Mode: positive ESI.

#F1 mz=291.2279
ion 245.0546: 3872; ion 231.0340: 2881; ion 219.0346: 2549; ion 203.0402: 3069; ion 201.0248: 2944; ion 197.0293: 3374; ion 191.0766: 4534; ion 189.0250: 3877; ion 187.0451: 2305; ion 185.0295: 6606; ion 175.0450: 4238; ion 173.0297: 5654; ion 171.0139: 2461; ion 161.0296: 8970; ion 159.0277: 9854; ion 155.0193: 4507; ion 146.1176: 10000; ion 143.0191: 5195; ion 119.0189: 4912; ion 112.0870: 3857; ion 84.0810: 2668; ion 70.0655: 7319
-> Possibly a dimer of the ion at 146.1176. Small ions: 146.1176 C7H16NO2+, 112.0870 C5H10N3+, 84.0810 C5H10N+, 70.0655 C4H8N+. tR 0.4 min.

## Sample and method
Species: Homo sapiens
MS platform: Q Exactive
Study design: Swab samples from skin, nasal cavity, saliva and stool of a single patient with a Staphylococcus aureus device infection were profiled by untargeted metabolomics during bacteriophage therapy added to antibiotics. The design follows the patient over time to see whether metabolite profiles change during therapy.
Clinical group: Staphylococcus aureus device infection
Extract: ethanol-water (9:1)
Time: day 20
Material: feces swab
Treatment: bacteriophage therapy with antibiotics
Method: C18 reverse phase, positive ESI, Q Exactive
Data set: Bacteriophage
